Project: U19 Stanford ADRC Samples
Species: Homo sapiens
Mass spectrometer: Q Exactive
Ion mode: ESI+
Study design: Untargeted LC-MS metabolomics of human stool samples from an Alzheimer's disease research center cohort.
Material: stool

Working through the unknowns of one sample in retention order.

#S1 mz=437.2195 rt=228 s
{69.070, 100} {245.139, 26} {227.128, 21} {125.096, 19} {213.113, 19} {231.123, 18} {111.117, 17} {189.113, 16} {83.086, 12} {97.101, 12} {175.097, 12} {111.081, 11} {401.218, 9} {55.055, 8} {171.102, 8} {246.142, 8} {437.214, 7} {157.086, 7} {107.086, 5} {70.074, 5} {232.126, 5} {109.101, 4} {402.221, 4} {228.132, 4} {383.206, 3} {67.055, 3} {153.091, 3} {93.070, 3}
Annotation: Candidate ion formulas, none certain: C24H29N4O4+ (score 0.26, explains 94%); C23H33O8+ (score 0.14, explains 91%). Fragments with one fitting formula: 171.102 C9H15O3+, 125.096 C8H13O+, 111.117 C8H15+, 111.081 C7H11O+, 97.101 C7H13+, 83.086 C6H11+, 69.070 C5H9+, 55.055 C4H7+.

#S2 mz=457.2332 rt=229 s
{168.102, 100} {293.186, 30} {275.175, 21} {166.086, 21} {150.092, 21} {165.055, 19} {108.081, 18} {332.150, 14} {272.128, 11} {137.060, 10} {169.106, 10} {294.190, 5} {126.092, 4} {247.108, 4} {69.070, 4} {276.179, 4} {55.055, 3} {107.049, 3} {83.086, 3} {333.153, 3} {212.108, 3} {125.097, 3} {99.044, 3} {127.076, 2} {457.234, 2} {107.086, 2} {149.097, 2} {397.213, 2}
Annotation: Best ion formula, uncertain: C25H33N2O6+. A better scan would help confirm this.
Peaks:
457.234 = precursor
332.150 = C18H22NO5+
293.186 = C16H25N2O3+
275.175 = C16H23N2O2+
272.128 = C16H18NO3+
247.108 = C13H15N2O3+
168.102 = C9H14NO2+
166.086 = C9H12NO2+
165.055 = C9H9O3+
150.092 = C9H12NO+
137.060 = C8H9O2+
126.092 = C7H12NO+
108.081 = C7H10N+
69.070 = C5H9+

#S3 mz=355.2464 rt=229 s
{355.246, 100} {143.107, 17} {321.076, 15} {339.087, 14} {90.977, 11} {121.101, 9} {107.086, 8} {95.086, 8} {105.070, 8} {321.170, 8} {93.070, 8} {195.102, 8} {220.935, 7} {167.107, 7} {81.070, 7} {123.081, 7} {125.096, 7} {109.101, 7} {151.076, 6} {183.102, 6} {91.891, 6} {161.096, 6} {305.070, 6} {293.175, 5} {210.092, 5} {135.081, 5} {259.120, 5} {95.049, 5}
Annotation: Fragments with one fitting formula: 143.107 C8H15O2+, 135.081 C9H11O+, 125.096 C8H13O+, 123.081 C8H11O+, 121.101 C9H13+, 109.101 C8H13+, 107.086 C8H11+, 105.070 C8H9+, 95.086 C7H11+, 95.049 C6H7O+, 93.070 C7H9+, 81.070 C6H9+.

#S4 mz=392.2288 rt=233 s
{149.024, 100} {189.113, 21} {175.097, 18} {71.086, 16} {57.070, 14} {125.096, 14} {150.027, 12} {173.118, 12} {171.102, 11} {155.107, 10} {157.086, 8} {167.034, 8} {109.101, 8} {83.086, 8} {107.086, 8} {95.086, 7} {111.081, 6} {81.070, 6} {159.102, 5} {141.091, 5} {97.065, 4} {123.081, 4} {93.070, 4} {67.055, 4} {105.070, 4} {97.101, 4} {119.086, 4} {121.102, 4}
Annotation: Fragments with one fitting formula: 173.118 C9H17O3+, 171.102 C9H15O3+, 159.102 C8H15O3+, 155.107 C9H15O2+, 125.096 C8H13O+, 111.081 C7H11O+, 109.101 C8H13+, 107.086 C8H11+, 95.086 C7H11+, 83.086 C6H11+, 81.070 C6H9+, 71.086 C5H11+, 57.070 C4H9+.

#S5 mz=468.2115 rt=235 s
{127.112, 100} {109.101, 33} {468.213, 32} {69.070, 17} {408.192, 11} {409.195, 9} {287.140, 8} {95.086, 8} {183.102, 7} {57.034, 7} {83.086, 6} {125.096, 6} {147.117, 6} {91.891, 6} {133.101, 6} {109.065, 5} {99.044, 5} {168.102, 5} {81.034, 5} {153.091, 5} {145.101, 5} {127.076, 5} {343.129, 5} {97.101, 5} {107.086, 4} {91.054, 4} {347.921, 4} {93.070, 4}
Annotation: Best ion formula, uncertain: C25H30N3O6+. A better scan would help confirm this.
Peaks:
468.213 = precursor
408.192 = C23H26N3O4+ (C2H4O2 lost)
343.129 = C18H19N2O5+
287.140 = C16H19N2O3+
183.102 = C10H15O3+
168.102 = C9H14NO2+
153.091 = C9H13O2+
147.117 = C11H15+
145.101 = C11H13+
133.101 = C10H13+
127.112 = C8H15O+
127.076 = C7H11O2+
125.096 = C8H13O+
109.101 = C8H13+
109.065 = C7H9O+
107.086 = C8H11+
99.044 = C5H7O2+
97.101 = C7H13+
95.086 = C7H11+
93.070 = C7H9+
91.054 = C7H7+
83.086 = C6H11+
81.034 = C5H5O+
69.070 = C5H9+
57.034 = C3H5O+

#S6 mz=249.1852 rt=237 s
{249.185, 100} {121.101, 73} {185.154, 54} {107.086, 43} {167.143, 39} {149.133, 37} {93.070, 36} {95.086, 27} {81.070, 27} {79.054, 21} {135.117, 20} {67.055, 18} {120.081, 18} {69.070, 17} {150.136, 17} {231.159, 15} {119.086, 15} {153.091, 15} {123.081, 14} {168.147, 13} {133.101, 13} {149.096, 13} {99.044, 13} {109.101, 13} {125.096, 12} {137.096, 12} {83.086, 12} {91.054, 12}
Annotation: Candidate ion formulas, none certain: C16H25O2+ (score 0.70, explains 84%). Assuming C16H25O2+: peaks explained: 185.154 C11H21O2+, 167.143 C11H19O+, 153.091 C9H13O2+, 149.133 C11H17+, 149.096 C10H13O+, 137.096 C9H13O+, 135.117 C10H15+, 133.101 C10H13+, 125.096 C8H13O+, 123.081 C8H11O+, 121.101 C9H13+, 119.086 C9H11+, 109.101 C8H13+, 107.086 C8H11+, 99.044 C5H7O2+, 95.086 C7H11+, 93.070 C7H9+, 91.054 C7H7+, 83.086 C6H11+, 81.070 C6H9+, 79.054 C6H7+, 69.070 C5H9+, 67.055 C5H7+.

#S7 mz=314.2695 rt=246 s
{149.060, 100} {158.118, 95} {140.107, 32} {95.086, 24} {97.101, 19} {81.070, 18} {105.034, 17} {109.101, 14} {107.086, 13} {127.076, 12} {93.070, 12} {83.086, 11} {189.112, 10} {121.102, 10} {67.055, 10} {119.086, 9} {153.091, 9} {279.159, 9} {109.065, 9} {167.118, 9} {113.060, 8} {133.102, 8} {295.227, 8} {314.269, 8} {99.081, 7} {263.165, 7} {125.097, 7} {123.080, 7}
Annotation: C18H36NO3+; most likely C18H35NO3 as [M+H]+. No structure assigned.
Peaks:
314.269 = precursor
158.118 = C8H16NO2+
153.091 = C9H13O2+
140.107 = C8H14NO+
133.102 = C10H13+
127.076 = C7H11O2+
125.097 = C8H13O+
123.080 = C8H11O+
121.102 = C9H13+
119.086 = C9H11+
113.060 = C6H9O2+
109.101 = C8H13+
109.065 = C7H9O+
107.086 = C8H11+
105.034 = C7H5O+
99.081 = C6H11O+
97.101 = C7H13+
95.086 = C7H11+
93.070 = C7H9+
83.086 = C6H11+
81.070 = C6H9+
67.055 = C5H7+

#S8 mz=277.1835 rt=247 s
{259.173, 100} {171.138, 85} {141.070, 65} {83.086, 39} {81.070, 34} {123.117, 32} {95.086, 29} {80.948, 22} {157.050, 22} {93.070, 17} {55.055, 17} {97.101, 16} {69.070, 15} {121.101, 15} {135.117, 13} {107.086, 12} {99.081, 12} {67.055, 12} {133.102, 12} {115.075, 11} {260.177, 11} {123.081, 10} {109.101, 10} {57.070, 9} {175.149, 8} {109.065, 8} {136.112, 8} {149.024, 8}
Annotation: C14H29O3S+; most likely C14H28O3S as [M+H]+. No structure assigned.
Peaks:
259.173 = C14H27O2S+ (H2O lost)
175.149 = C13H19+
171.138 = C10H19O2+
135.117 = C10H15+
133.102 = C10H13+
123.117 = C9H15+
123.081 = C8H11O+
121.101 = C9H13+
115.075 = C6H11O2+
109.101 = C8H13+
109.065 = C7H9O+
107.086 = C8H11+
99.081 = C6H11O+
97.101 = C7H13+
95.086 = C7H11+
93.070 = C7H9+
83.086 = C6H11+
81.070 = C6H9+
69.070 = C5H9+
67.055 = C5H7+
57.070 = C4H9+
55.055 = C4H7+

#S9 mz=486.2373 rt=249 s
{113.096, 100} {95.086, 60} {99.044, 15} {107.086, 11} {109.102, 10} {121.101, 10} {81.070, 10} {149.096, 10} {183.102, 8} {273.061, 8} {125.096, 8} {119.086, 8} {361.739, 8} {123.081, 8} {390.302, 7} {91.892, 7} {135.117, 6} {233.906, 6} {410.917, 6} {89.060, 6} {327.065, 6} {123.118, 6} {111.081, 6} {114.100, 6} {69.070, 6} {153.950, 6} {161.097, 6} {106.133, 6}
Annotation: Candidate ion formulas, none certain: C20H40NO10S+ (score 0.18, explains 77%). Fragments with one fitting formula: 149.096 C10H13O+, 135.117 C10H15+, 125.096 C8H13O+, 123.118 C9H15+, 123.081 C8H11O+, 121.101 C9H13+, 119.086 C9H11+, 113.096 C7H13O+, 111.081 C7H11O+, 109.102 C8H13+, 107.086 C8H11+, 99.044 C5H7O2+, 95.086 C7H11+, 89.060 C4H9O2+, 81.070 C6H9+, 69.070 C5H9+.

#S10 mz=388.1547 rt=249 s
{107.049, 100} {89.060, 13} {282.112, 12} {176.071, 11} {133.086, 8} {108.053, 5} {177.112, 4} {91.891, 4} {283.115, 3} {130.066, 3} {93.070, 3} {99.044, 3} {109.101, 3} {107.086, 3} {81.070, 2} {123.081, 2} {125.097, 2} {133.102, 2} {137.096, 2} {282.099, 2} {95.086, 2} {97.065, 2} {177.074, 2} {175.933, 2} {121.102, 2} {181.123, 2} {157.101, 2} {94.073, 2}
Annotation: Best ion formula, uncertain: C24H22NO4+.
Peaks:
282.112 = C17H16NO3+
176.071 = C10H10NO2+
107.049 = C7H7O+

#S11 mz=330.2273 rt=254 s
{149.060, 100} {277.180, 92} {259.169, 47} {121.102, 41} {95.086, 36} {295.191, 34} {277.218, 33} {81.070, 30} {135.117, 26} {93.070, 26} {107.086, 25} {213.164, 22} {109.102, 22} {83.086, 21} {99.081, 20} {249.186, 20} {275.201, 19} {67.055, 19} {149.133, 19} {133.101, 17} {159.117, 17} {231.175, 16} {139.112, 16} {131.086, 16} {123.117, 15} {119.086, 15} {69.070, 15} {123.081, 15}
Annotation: C17H32NO5+; most likely C17H28O5 as [M+NH4]+. No structure assigned.
Peaks:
295.191 = C17H27O4+ (H2O + NH3 lost)
277.180 = C17H25O3+ (2 H2O + NH3 lost)
259.169 = C17H23O2+ (H9NO3 lost)
249.186 = C16H25O2+ (CH7NO3 lost)
231.175 = C16H23O+ (CH9NO4 lost)
213.164 = C16H21+
159.117 = C12H15+
149.133 = C11H17+
149.060 = C9H9O2+
139.112 = C9H15O+
135.117 = C10H15+
133.101 = C10H13+
131.086 = C10H11+
123.117 = C9H15+
123.081 = C8H11O+
121.102 = C9H13+
119.086 = C9H11+
109.102 = C8H13+
107.086 = C8H11+
99.081 = C6H11O+
95.086 = C7H11+
93.070 = C7H9+
83.086 = C6H11+
81.070 = C6H9+
69.070 = C5H9+
67.055 = C5H7+

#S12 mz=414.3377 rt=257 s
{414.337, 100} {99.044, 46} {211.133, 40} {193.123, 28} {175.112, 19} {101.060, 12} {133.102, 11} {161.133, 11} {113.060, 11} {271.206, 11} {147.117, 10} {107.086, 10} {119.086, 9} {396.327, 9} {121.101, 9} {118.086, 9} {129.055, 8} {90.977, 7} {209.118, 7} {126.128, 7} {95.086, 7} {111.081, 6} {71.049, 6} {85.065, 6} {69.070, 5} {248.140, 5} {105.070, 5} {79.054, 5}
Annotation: C27H44NO2+; most likely C27H43NO2 as [M+H]+. No structure assigned. Likely class: Steroids and steroid derivatives.
Peaks:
414.337 = precursor
396.327 = C27H42NO+ (H2O lost)
271.206 = C19H27O+
193.123 = C12H17O2+
175.112 = C12H15O+
161.133 = C12H17+
147.117 = C11H15+
133.102 = C10H13+
126.128 = C8H16N+
121.101 = C9H13+
119.086 = C9H11+
118.086 = C5H12NO2+
113.060 = C6H9O2+
111.081 = C7H11O+
107.086 = C8H11+
105.070 = C8H9+
101.060 = C5H9O2+
99.044 = C5H7O2+
95.086 = C7H11+
85.065 = C5H9O+
79.054 = C6H7+
71.049 = C4H7O+
69.070 = C5H9+
Ranked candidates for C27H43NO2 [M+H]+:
0.15 Solasodine, CC1CCC2(NC1)OC1CC3C4CC=C5CC(O)CCC5(C)C4CCC3(C)C1C2C
0.05 CC1CCC2(NC1)OC1CC3C4CCC5CCC=C(O)C5(C)C4CCC3(C)C1C2C
0.80 other

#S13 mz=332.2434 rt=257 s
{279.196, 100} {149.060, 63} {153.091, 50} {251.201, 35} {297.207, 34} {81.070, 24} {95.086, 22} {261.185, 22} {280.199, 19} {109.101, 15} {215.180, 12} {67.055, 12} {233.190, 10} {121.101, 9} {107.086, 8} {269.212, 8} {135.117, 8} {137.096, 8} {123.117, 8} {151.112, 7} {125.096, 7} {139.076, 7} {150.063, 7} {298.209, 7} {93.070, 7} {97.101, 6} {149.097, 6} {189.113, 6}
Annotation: Tentatively 5-oxoheptadecanedioic acid, O=C(O)CCCCCCCCCCCC(=O)CCCC(=O)O or a related isomer (C17H30O5, [M+NH4]+). Likely class: Fatty Acyls.
Peaks:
297.207 = C17H29O4+ (H2O + NH3 lost)
279.196 = C17H27O3+ (2 H2O + NH3 lost)
269.212 = C16H29O3+ (CH5NO2 lost)
261.185 = C17H25O2+ (H9NO3 lost)
251.201 = C16H27O2+ (CH7NO3 lost)
233.190 = C16H25O+ (CH9NO4 lost)
215.180 = C16H23+
189.113 = C9H17O4+
153.091 = C9H13O2+
151.112 = C10H15O+
149.097 = C10H13O+
149.060 = C9H9O2+
139.076 = C8H11O2+
137.096 = C9H13O+
135.117 = C10H15+
125.096 = C8H13O+
123.117 = C9H15+
121.101 = C9H13+
109.101 = C8H13+
107.086 = C8H11+
97.101 = C7H13+
95.086 = C7H11+
93.070 = C7H9+
81.070 = C6H9+
67.055 = C5H7+
Ranked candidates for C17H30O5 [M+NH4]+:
0.30 9-oxoheptadecanedioic acid, O=C(O)CCCCCCCC(=O)CCCCCCCC(=O)O
0.04 5-oxoheptadecanedioic acid, O=C(O)CCCCCCCCCCCC(=O)CCCC(=O)O
0.03 6-oxoheptadecanedioic acid, O=C(O)CCCCCCCCCCC(=O)CCCCC(=O)O
0.63 other

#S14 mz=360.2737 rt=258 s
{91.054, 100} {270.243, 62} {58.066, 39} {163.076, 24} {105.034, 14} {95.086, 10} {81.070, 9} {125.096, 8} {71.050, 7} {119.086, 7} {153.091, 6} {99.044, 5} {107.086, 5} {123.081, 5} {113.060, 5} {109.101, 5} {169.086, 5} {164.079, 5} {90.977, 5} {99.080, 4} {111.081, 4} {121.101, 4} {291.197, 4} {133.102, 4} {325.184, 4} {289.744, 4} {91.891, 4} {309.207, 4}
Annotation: Candidate ion formulas, none certain: C19H38NO5+ (score 0.42, explains 94%). Fragments with one fitting formula: 125.096 C8H13O+, 123.081 C8H11O+, 119.086 C9H11+, 107.086 C8H11+, 99.044 C5H7O2+, 95.086 C7H11+, 91.054 C7H7+, 81.070 C6H9+, 71.050 C4H7O+, 58.066 C3H8N+. Possible markers: 91.054 (benzyl or tropylium).

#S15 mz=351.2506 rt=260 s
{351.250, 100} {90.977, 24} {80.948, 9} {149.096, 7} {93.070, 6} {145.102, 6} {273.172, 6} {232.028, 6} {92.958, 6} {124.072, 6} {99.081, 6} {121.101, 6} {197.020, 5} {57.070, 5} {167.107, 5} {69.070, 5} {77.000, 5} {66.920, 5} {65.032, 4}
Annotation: Fragments with one fitting formula: 149.096 C10H13O+, 145.102 C11H13+, 121.101 C9H13+, 99.081 C6H11O+, 93.070 C7H9+, 69.070 C5H9+, 57.070 C4H9+.
